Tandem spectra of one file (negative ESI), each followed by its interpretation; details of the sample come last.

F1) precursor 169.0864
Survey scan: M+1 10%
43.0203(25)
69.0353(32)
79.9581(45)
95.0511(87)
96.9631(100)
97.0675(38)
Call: Ion formula C9H13O3-; adduct and structure open. This scan alone may not settle the call. Some main peaks are unassigned, so the spectrum may be mixed. Retention time: 1.4 min. CE 30.

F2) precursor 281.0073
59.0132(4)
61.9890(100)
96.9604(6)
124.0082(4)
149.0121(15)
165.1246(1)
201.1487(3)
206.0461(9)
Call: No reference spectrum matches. Candidate ion formulas, none certain: C7H9N2O8S-, score 0.20. The spectrum may be mixed. Retention time: 1.4 min. CE 30.

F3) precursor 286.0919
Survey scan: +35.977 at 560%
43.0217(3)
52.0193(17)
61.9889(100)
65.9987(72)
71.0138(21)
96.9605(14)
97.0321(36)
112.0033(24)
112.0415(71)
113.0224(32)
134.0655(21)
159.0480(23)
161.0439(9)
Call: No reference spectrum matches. Formula: undetermined. Small ions: 112.0033 C4H2NO3-, 71.0138 C3H3O2-, 52.0193 C3H2N-. Retention time: 1.5 min. CE 30.

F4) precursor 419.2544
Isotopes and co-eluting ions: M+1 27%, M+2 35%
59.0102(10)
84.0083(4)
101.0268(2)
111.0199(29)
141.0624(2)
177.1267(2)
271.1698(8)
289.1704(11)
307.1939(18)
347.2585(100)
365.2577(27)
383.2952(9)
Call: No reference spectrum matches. Candidate ion formulas, none certain: C23H35N2O5-, score 0.42. Small ions: 111.0199 C4H3N2O2-. Retention time: 1.5 min. CE 30.

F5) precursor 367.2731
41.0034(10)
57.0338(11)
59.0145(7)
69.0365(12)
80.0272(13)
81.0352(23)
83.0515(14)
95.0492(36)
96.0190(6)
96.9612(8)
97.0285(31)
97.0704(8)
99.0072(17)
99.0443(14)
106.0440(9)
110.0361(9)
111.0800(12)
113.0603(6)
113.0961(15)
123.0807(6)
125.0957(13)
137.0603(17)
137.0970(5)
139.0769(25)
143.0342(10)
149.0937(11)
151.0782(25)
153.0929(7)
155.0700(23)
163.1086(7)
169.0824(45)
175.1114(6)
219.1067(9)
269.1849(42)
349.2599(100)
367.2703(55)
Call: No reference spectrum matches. Formula: undetermined. Small ions: 163.1086 C6H15N2O3-, 153.0929 C9H13O2-, 81.0352 C5H5O-, 59.0145 C2H3O2-, 57.0338 C3H5O-, 41.0034 C2HO-. The spectrum may be mixed. Retention time: 1.5 min. CE 30.

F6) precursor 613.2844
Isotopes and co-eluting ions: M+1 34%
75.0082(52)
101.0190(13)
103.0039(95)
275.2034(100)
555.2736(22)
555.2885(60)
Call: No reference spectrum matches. Formula: undetermined. Small ions: 103.0039 C3H3O4-, 75.0082 C2H3O3-. Retention time: 1.5 min. CE 30.

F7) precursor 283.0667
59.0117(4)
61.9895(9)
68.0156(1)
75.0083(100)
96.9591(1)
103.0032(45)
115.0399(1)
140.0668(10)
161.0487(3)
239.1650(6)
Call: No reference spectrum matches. Candidate ion formulas, none certain: C9H15O10-, score 0.79. The first would be C9H16O10 as [M-H]-. Under C9H15O10-: fragments: 103.0032 C3H3O4-, 75.0083 C2H3O3-. Precursor loses C6H12O6 to 103.0032. The spectrum may be mixed. Retention time: 1.5 min. CE 30.

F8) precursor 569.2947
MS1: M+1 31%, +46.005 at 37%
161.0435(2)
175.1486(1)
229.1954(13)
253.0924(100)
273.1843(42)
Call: Tentatively the lipid MGMG 18:5 (C27H42O9, [M+CH3COO]-). Retention time: 1.5 min. CE 30.
Peak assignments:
  m/z 253.0924 C9H17O8-
  m/z 229.1954 C17H25-

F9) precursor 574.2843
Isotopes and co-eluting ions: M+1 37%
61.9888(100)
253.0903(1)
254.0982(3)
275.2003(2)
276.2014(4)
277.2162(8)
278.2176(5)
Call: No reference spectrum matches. Candidate ion formulas, none certain: C31H46NO5P2-, score 0.09. Retention time: 1.5 min. CE 30.

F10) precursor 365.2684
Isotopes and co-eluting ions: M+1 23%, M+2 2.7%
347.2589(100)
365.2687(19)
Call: Ion C22H37O4-, likely [M-H-H2O]- of C22H40O5; structure open. Another ion of the same compound would help confirm this. Retention time: 1.5 min. CE 30.
Peak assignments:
  m/z 365.2687 C22H37O4- precursor
  m/z 347.2589 C22H35O3- loss of H2O

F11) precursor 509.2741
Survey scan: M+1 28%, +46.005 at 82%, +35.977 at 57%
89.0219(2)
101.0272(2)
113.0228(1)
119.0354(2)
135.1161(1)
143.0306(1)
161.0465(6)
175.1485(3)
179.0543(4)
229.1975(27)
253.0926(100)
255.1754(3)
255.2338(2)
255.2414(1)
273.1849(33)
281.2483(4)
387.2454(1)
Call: Probably MGMG 18:5, C27H42O9, as [M-H]-. Retention time: 1.5 min. CE 30.
Peak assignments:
  m/z 273.1849 C18H25O2-
  m/z 253.0926 C9H17O8-
  m/z 161.0465 C6H9O5-

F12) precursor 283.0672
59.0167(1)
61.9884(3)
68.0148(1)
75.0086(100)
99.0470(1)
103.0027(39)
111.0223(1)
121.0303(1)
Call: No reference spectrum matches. Candidate ion formulas, none certain: C10H11N4O6-, score 0.25. Small ions: 75.0086 C2H3O3-. The spectrum may be mixed. Retention time: 1.5 min. CE 30.

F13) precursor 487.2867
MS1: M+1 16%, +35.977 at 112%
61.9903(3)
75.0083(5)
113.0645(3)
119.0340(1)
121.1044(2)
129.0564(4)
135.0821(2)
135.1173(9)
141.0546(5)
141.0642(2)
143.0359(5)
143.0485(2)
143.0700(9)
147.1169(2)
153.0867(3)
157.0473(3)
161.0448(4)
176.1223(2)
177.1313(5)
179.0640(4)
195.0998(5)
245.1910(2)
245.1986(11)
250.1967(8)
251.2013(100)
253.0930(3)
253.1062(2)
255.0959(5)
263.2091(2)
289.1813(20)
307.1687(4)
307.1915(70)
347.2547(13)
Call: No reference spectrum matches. Formula: undetermined. Small ions: 135.1173 C10H15-, 75.0083 C2H3O3-. Retention time: 1.5 min. CE 30.

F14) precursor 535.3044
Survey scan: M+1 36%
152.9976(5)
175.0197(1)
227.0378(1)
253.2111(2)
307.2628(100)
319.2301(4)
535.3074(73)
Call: Tentatively the lipid LPG 20:2 (C26H49O9P, [M-H]-). Retention time: 1.5 min. CE 30.
Peak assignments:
  m/z 535.3074 C26H48O9P- precursor
  m/z 307.2628 C20H35O2-

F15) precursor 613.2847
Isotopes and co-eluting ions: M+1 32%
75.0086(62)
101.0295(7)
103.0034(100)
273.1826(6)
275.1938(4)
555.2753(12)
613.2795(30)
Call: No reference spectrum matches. Formula: undetermined. Small ions: 103.0034 C3H3O4-, 75.0086 C2H3O3-. Retention time: 1.5 min. CE 30.

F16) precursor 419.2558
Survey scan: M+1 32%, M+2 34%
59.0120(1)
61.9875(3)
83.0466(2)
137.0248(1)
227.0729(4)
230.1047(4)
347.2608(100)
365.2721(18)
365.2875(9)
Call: Ion C22H40ClO5-, likely [M+Cl]- of C22H40O5; structure open. Another ion of the same compound would help confirm this. Retention time: 1.5 min. CE 30.
Peak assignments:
  m/z 347.2608 C22H35O3- loss of H5ClO2

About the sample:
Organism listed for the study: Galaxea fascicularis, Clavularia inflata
Acquired on: ABI Sciex 6600 TripleTOF
Sample metadata: method: HILIC, negative mode; treatment: control (27 °C); time: 72 h; material: whole coral holobiont; chromatography: HILIC; ACQUITY UPLC BEH Amide (100 x 2.1mm,1.7um)
Project: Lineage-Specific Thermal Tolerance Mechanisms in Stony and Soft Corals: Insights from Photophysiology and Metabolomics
